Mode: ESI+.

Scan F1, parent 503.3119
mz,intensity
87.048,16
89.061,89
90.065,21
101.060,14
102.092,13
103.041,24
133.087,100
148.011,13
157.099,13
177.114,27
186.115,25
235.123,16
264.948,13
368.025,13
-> [M+H]+ of C22H46O12, probably undecaethylene glycol, OCCOCCOCCOCCOCCOCCOCCOCCOCCOCCOCCO. This scan alone may not settle the call. It comes off at 3.3 min.
Possible structures for C22H46O12 [M+H]+ (probability): undecaethylene glycol, OCCOCCOCCOCCOCCOCCOCCOCCOCCOCCOCCO, p=76% | other, p=24%
Peak formulas, by exact mass: 177.114: C8H17O4+ (piece *CCOCCOCCOCCO) | 133.087: C6H13O3+ (piece *CCOCCOCCO) | 101.060: C5H9O2+ | 89.061: C4H9O2+ (piece *CCOCCO)

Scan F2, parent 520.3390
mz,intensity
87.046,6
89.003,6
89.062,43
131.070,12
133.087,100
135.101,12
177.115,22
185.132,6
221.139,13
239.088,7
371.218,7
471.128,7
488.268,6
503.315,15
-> The ion is C22H50NO12+. This scan alone may not settle the call. It comes off at 3.3 min.
Peak formulas, by exact mass: 221.139: C10H21O5+ | 185.132: C14H17+ | 135.101: C6H15O3+ | 133.087: C6H13O3+ | 131.070: C6H11O3+

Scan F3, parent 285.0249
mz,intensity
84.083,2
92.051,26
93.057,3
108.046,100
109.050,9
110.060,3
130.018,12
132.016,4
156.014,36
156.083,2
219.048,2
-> [M+H]+ of C10H9ClN4O2S, probably Sulfachloropyridazine, Nc1ccc(S(=O)(=O)Nc2ccc(Cl)nn2)cc1. It comes off at 3.4 min.

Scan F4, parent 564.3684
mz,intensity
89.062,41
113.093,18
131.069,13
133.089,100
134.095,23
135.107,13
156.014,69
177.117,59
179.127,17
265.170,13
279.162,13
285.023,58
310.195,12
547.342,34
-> Mass differences fit NH3 to 547.342. Small ions: 89.062 C4H9O2+. Commonly read as 89.062 (polyethylene glycol unit), though other structures fit. No formula scored well. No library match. It comes off at 3.4 min.

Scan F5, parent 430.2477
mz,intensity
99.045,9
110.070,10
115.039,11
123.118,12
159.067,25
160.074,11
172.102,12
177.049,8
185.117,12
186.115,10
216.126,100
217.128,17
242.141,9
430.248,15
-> [M+H]+ of C21H35NO8; best candidate, uncertain: COC(=O)CCC(=O)OCCN1C(C)(C)CC(OC(=O)CCC(=O)OC)CC1(C)C. This scan alone may not settle the call. It comes off at 3.6 min.
Possible structures for C21H35NO8 [M+H]+ (probability): COC(=O)CCC(=O)OCCN1C(C)(C)CC(OC(=O)CCC(=O)OC)CC1(C)C, p=68% | other, p=32%
Peak formulas, by exact mass: 430.248: C21H36NO8+ precursor | 242.141: C12H20NO4+ | 216.126: C10H18NO4+ | 185.117: C10H17O3+ | 160.074: C10H10NO+ | 159.067: C7H11O4+ | 123.118: C9H15+ | 115.039: C5H7O3+ | 99.045: C5H7O2+

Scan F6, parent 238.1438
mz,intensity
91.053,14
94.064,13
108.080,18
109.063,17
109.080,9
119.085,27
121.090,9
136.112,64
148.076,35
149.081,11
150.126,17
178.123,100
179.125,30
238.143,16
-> C13H20NO3+; most likely C13H19NO3 as [M+H]+. No structure assigned. This scan alone may not settle the call. It comes off at 5.1 min.
Peak formulas, by exact mass: 238.143: C13H20NO3+ precursor | 178.123: C11H16NO+ (C2H4O2 lost) | 148.076: C9H10NO+ (C4H10O2 lost) | 136.112: C9H14N+ | 119.085: C9H11+ | 108.080: C7H10N+ | 94.064: C6H8N+ | 91.053: C7H7+

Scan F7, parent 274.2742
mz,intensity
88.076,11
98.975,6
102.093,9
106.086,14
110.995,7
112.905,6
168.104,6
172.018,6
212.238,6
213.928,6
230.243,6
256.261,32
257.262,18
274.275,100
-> Best ion formula, uncertain: C16H36NO2+. It comes off at 5.3 min.

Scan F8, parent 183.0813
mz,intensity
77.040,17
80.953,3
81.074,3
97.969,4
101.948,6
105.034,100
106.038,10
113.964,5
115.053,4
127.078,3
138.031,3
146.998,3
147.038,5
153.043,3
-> [M+H]+ of C13H10O; best candidate, uncertain: Benzophenone, O=C(c1ccccc1)c1ccccc1. This scan alone may not settle the call. It comes off at 5.8 min.
Possible structures for C13H10O [M+H]+ (probability): Benzophenone, O=C(c1ccccc1)c1ccccc1, p=53% | 2-cyclopenta-2,4-dien-1-ylidene-1-phenylethanone, O=C(C=C1C=CC=C1)c1ccccc1, p=3% | other, p=44%
Peak formulas, by exact mass: 105.034: C7H5O+ (C6H6 lost) | 77.040: C6H5+

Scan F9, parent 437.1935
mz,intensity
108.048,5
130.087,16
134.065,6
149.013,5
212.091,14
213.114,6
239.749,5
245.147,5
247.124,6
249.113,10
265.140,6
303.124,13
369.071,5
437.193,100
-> Best ion formula, uncertain: C24H30NaO6+. This ion alone may not settle the call. It comes off at 5.9 min.

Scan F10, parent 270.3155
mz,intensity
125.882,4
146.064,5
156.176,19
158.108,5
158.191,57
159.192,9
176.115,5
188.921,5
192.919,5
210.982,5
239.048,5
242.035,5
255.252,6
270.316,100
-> Best ion formula, uncertain: C18H40N+. It comes off at 6.2 min.
Peak formulas, by exact mass: 270.316: C18H40N+ precursor | 158.191: C10H24N+ | 156.176: C10H22N+

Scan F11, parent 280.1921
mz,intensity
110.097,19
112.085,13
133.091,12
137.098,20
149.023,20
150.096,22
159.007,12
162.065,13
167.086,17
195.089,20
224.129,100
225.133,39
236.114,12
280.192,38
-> Best ion formula, uncertain: C16H26NO3+. It comes off at 6.6 min.
Peak formulas, by exact mass: 280.192: C16H26NO3+ precursor | 224.129: C12H18NO3+ (C4H8 lost) | 167.086: C13H11+ | 149.023: C8H5O3+ | 137.098: C9H13O+ | 110.097: C7H12N+

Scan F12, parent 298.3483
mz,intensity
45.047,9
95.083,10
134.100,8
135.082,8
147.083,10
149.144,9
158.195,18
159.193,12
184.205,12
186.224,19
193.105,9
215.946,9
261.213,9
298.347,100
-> Best ion formula, uncertain: C20H44N+. This scan alone may not settle the call. It comes off at 6.8 min.

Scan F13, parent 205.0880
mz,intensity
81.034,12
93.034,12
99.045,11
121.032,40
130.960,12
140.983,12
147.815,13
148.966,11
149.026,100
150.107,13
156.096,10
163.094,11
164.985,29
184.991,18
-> Best ion formula, uncertain: C12H13O3+. This scan alone may not settle the call. Much of the strong signal is not assigned to this ion. It comes off at 7.2 min.

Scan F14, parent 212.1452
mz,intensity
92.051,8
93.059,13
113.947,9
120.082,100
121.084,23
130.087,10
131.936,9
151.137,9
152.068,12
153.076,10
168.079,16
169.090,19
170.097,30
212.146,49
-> C15H18N+; most likely C15H17N as [M+H]+. No structure assigned. This scan alone may not settle the call. It comes off at 7.2 min.
Peak formulas, by exact mass: 212.146: C15H18N+ precursor | 170.097: C12H12N+ (C3H6 lost) | 168.079: C12H10N+ (C3H8 lost) | 120.082: C8H10N+ (C7H8 lost) | 92.051: C6H6N+

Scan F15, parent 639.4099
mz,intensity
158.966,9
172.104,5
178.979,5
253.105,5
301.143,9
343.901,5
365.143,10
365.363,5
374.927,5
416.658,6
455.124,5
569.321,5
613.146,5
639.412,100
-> Best ion formula, uncertain: C33H60NaO10+. This ion alone may not settle the call. It comes off at 7.2 min.

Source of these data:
Source given for the study: environmental samples
Mass spectrometer: maXis
Preparation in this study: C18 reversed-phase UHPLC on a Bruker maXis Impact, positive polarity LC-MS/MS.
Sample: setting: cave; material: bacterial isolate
Title: Cave Bacteria Metabolic Profiling
Accession: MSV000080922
